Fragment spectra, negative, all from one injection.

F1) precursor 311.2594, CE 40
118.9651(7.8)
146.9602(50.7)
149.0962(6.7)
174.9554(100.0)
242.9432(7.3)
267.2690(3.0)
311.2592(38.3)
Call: Ion formula probably C19H35O3-. Another ion of the same compound would help confirm this. Much of the strong signal is not assigned to this ion. The spectrum may be mixed. RT = 588 s

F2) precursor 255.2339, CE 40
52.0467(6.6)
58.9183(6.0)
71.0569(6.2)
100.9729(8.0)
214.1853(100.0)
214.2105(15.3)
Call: Ion formula probably C16H31O2-. Possibly formed in the source. Much of the strong signal is not assigned to this ion. RT = 581 s

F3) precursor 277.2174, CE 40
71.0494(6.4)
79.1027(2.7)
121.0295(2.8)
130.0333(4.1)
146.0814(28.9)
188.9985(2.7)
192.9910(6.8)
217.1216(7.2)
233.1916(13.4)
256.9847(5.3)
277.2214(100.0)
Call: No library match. Formula: undetermined. RT = 596 s

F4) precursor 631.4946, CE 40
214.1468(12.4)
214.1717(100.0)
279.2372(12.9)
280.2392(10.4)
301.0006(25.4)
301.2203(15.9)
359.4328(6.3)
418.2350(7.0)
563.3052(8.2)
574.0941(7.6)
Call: Ion formula probably C39H67O6-. Confidence 0.52. RT = 588 s.
Peaks:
- 214.1717 C16H22-•

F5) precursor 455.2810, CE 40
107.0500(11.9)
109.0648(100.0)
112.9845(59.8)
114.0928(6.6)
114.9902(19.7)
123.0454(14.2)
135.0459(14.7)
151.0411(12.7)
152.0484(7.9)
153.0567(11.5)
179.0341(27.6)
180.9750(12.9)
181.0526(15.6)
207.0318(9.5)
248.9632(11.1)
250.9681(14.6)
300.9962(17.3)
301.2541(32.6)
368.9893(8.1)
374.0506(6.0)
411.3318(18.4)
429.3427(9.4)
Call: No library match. Formula: undetermined. The spectrum may be mixed. RT = 586 s

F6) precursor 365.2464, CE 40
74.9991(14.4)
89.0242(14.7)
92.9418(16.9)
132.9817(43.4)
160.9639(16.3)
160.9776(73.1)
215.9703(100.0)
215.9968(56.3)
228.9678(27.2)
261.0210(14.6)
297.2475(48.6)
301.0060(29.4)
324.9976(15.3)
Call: Ion formula probably C19H38ClO4-. Another ion of the same compound would help confirm this. Much of the strong signal is not assigned to this ion. RT = 588 s

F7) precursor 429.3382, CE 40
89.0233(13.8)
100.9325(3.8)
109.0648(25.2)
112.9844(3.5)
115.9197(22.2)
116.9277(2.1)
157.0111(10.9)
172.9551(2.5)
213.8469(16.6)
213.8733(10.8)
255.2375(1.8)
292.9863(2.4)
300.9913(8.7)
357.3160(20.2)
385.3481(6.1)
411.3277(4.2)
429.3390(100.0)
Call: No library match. Formula: undetermined. RT = 591 s

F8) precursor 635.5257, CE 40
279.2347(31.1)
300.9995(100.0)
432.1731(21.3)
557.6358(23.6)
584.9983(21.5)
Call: Ion formula probably C39H71O6-. Much of the strong signal is not assigned to this ion. RT = 601 s

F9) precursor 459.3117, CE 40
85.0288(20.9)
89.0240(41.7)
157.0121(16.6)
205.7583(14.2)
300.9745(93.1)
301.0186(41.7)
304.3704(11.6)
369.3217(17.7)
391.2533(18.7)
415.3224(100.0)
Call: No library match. Formula: undetermined. RT = 601 s

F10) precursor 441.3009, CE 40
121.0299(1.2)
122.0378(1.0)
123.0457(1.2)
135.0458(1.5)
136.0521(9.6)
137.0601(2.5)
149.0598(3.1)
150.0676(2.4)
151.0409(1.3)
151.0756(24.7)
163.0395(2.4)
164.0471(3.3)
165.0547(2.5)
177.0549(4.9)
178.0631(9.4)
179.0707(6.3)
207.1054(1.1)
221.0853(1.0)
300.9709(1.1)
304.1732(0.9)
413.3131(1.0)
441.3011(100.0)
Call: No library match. Formula: undetermined. RT = 599 s

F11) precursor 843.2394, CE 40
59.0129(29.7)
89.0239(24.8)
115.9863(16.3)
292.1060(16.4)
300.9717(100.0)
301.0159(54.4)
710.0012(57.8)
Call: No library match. Formula: undetermined. RT = 585 s

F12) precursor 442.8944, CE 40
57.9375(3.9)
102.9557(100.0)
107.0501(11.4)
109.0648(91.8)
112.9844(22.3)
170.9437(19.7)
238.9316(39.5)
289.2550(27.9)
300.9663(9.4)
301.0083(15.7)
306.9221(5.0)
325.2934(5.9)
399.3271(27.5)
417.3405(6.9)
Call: Reads as inorganic or metal-containing ion. A better scan would help confirm this. Confidence 0.78. The spectrum may be mixed. RT = 595 s

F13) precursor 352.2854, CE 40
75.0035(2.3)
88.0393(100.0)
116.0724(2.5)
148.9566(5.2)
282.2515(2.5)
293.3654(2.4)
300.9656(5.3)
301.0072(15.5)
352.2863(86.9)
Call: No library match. Formula candidates: C21H38NO3- (score 0.82, explains 40%). Top candidate: [M-H]- of C21H39NO3. RT = 586 s

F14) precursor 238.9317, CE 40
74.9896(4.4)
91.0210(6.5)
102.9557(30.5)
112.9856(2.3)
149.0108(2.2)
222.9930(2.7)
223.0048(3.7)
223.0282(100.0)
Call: Probably not a sample metabolite as such: salt cluster ion, C3H3O6ClNa3-. A better scan would help confirm this. Confidence 0.92. The spectrum may be mixed. RT = 595 s

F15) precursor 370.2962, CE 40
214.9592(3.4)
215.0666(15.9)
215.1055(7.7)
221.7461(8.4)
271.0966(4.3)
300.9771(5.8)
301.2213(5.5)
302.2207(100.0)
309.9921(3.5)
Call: Ion formula probably C21H40NO4-. Another ion of the same compound would help confirm this. Much of the strong signal is not assigned to this ion. The spectrum may be mixed. RT = 583 s

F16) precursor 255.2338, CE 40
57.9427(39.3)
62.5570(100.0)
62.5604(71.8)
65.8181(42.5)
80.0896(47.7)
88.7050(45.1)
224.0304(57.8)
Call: Ion formula C16H31O2-; adduct and structure open. Possibly formed in the source. Much of the strong signal is not assigned to this ion. RT = 592 s

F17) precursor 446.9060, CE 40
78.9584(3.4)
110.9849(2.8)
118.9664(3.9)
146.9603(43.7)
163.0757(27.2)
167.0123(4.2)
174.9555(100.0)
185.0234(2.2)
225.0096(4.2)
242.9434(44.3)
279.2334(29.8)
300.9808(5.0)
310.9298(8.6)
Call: Reads as inorganic or metal-containing ion. Confidence 0.80. The spectrum may be mixed. RT = 588 s

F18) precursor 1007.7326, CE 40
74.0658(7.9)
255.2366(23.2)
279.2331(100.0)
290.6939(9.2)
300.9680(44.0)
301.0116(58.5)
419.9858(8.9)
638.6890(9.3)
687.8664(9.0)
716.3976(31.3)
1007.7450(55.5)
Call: Ion C58H104O11P-, likely [M-H]- of C58H105O11P; structure open. RT = 600 s

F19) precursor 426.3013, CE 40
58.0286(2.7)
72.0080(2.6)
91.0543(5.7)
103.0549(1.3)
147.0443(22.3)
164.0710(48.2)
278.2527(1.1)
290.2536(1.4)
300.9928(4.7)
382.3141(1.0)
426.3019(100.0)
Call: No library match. Formula candidates: C27H40NO3- (score 0.94, explains 56%). Top candidate: [M-H]- of C27H41NO3. Under C27H40NO3-: main product ions: 164.0710 C9H10NO2-, 147.0443 C9H7O2-, 91.0543 C7H7-, 72.0080 C2H2NO2-, 58.0286 C2H4NO-. RT = 590 s

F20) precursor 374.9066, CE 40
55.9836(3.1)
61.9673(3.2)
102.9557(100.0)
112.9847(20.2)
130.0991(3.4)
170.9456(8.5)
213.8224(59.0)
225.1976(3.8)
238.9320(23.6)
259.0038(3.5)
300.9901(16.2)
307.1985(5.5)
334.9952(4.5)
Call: Probably not a sample metabolite as such: salt cluster ion, C5H5O10ClNa5-. A better scan would help confirm this. Confidence 0.95. The spectrum may be mixed. RT = 583 s

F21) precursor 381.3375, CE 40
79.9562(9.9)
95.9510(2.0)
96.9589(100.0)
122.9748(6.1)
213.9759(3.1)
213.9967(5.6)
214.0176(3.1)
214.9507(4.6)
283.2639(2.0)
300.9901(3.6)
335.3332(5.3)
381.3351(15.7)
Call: Ion formula probably C24H45O3-. A better scan would help confirm this. The spectrum may be mixed. RT = 594 s

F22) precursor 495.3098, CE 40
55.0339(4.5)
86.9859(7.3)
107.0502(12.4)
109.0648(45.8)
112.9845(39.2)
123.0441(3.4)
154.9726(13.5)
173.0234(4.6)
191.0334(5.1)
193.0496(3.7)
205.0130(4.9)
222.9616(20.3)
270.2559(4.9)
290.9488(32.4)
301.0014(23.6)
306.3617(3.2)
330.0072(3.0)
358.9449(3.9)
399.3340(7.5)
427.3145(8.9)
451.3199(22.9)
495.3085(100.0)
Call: Ion formula probably C29H44NaO5-. Another ion of the same compound would help confirm this. The spectrum may be mixed. RT = 590 s

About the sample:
Source: Triticum aestivum
MS platform: Thermo Q Exactive HF-X Orbitrap
Preparation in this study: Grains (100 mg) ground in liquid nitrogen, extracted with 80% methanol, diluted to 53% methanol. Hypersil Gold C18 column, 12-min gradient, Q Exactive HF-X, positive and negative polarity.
Sample: material: grain; strain: Zhoumai 22; extract: 80% methanol; method: negative polarity, C18; chromatography: Reversed phase; Thermo Hypersil GOLD C18 (100 x 2.1mm, 1.9um)
Study: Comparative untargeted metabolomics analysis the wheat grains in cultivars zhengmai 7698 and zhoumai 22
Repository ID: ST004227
